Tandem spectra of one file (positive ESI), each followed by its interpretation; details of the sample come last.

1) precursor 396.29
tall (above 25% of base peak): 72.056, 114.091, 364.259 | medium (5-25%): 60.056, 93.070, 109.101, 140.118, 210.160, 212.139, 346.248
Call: By mass alone: 140.118 C7H14N3+, 114.091 C6H12NO+, 109.101 C8H13+, 93.070 C7H9+. Retention time: 2.9 min.

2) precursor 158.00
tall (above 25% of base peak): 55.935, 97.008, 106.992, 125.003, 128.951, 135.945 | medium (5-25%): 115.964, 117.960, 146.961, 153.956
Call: Reads as inorganic or metal-containing ion. Estimated probability 0.80. Retention time: 2.9 min.

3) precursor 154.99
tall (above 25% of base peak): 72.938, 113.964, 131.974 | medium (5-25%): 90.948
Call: Reads as inorganic or metal-containing ion. Estimated probability 0.80. Retention time: 2.9 min.

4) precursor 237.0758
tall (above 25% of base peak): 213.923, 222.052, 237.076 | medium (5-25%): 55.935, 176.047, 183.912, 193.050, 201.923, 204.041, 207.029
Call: Unassigned. Retention time: 2.9 min.

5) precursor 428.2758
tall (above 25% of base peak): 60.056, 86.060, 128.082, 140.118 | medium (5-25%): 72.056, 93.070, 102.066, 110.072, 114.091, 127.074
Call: By mass alone: 140.118 C7H14N3+, 128.082 C5H10N3O+, 114.091 C6H12NO+, 102.066 C3H8N3O+, 93.070 C7H9+, 86.060 C4H8NO+. Retention time: 2.9 min.

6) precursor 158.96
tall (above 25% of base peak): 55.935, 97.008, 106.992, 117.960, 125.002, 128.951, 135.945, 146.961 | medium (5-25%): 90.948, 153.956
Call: Reads as inorganic or metal-containing ion. Estimated probability 0.80. Retention time: 3.0 min.

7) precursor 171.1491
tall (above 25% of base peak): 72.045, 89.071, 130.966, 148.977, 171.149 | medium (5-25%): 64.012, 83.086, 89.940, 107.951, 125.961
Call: By mass alone: 89.071 C3H9N2O+, 83.086 C6H11+, 72.045 C3H6NO+. Retention time: 3.0 min.

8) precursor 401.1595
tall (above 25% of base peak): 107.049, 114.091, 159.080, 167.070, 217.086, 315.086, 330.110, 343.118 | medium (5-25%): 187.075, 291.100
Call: By mass alone: 107.049 C7H7O+. Retention time: 3.0 min.

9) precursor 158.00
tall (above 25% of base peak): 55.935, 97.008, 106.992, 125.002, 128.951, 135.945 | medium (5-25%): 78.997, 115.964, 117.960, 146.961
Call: Reads as inorganic or metal-containing ion. Estimated probability 0.80. Retention time: 3.0 min.

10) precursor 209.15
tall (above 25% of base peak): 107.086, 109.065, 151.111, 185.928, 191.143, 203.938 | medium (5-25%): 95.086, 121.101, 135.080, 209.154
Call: Unassigned. Retention time: 3.0 min.

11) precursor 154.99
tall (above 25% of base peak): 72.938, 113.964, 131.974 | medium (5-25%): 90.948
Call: Reads as inorganic or metal-containing ion. Estimated probability 0.80. Retention time: 3.0 min.

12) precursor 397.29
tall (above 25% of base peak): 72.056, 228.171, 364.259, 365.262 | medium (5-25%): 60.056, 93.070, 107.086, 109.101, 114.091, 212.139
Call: By mass alone: 114.091 C6H12NO+, 109.101 C8H13+, 107.086 C8H11+, 93.070 C7H9+. Retention time: 3.0 min.

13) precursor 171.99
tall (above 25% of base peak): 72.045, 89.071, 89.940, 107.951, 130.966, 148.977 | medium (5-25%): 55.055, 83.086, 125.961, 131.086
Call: Reads as inorganic or metal-containing ion. Estimated probability 0.80. Retention time: 3.0 min.

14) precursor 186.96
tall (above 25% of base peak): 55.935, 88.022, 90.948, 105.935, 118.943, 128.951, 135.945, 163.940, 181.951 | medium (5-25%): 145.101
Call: Reads as inorganic or metal-containing ion. Estimated probability 0.80. Retention time: 3.0 min.

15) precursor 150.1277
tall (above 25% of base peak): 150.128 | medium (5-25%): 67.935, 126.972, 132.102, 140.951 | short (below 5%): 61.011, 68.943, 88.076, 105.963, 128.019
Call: No annotation. Retention time: 3.0 min.

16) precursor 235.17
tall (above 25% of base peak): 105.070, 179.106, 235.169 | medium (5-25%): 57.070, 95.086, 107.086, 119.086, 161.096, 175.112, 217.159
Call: By mass alone: 119.086 C9H11+, 107.086 C8H11+, 105.070 C8H9+, 95.086 C7H11+, 57.070 C4H9+. Retention time: 3.0 min.

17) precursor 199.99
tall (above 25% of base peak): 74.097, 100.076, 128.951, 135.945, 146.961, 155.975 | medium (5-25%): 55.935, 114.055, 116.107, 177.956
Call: Reads as iron adduct ion (FeC4H13O3Cl+). Estimated probability 0.94. Retention time: 3.0 min.

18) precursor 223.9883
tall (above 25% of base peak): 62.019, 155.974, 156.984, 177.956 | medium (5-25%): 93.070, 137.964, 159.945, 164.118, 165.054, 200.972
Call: Reads as inorganic or metal-containing ion. Estimated probability 0.80. Retention time: 3.0 min.

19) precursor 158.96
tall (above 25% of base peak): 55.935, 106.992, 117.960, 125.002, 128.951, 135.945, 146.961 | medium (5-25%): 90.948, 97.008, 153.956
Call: Reads as inorganic or metal-containing ion. Estimated probability 0.80. Retention time: 3.0 min.

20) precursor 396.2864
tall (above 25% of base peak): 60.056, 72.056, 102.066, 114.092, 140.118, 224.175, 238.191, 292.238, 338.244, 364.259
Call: By mass alone: 140.118 C7H14N3+, 114.092 C6H12NO+, 102.066 C3H8N3O+. Retention time: 3.0 min.

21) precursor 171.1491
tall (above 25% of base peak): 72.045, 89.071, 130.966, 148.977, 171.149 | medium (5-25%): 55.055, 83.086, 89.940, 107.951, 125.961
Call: By mass alone: 89.071 C3H9N2O+, 83.086 C6H11+, 72.045 C3H6NO+, 55.055 C4H7+. Retention time: 3.0 min.

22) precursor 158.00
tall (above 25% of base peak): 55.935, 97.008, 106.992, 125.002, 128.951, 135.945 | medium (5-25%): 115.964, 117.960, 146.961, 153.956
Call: Reads as inorganic or metal-containing ion. Estimated probability 0.80. Retention time: 3.0 min.

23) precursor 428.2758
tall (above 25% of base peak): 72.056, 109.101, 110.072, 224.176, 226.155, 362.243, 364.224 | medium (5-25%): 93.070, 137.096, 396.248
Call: By mass alone: 109.101 C8H13+, 93.070 C7H9+. Retention time: 3.0 min.

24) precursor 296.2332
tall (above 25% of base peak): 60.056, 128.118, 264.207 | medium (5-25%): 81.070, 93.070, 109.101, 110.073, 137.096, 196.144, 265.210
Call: By mass alone: 128.118 C6H14N3+, 109.101 C8H13+, 93.070 C7H9+, 81.070 C6H9+. Retention time: 3.0 min.

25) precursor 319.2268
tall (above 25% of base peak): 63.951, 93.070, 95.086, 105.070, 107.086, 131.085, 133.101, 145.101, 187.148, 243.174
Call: By mass alone: 145.101 C11H13+, 107.086 C8H11+, 105.070 C8H9+, 95.086 C7H11+, 93.070 C7H9+. Retention time: 3.1 min.

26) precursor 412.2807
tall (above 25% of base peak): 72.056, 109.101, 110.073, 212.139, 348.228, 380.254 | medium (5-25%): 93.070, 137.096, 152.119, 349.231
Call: By mass alone: 109.101 C8H13+, 93.070 C7H9+. Retention time: 3.1 min.

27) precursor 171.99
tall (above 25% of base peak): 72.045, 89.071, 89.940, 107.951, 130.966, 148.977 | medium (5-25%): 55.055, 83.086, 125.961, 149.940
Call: Reads as inorganic or metal-containing ion. Estimated probability 0.80. Retention time: 3.1 min.

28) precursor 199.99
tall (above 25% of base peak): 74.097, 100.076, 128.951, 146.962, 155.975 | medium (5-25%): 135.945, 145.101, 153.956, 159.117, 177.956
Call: Reads as iron adduct ion (FeC4H13O3Cl+). Estimated probability 0.94. Retention time: 3.1 min.

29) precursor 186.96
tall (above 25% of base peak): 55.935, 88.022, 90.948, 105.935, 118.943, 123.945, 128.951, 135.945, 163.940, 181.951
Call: Reads as inorganic or metal-containing ion. Estimated probability 0.80. Retention time: 3.1 min.

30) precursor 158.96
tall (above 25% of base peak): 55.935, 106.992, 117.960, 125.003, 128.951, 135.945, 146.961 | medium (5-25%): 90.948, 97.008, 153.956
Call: Reads as inorganic or metal-containing ion. Estimated probability 0.80. Retention time: 3.1 min.

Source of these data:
Species: Euphorbiaceae
Instrument: Q-Exactive Plus
Preparation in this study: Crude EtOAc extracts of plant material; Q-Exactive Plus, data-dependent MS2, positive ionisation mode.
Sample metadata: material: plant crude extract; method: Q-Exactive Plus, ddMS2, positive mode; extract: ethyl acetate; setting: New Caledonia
Title: New Caledonian Euphorbiaceae part1
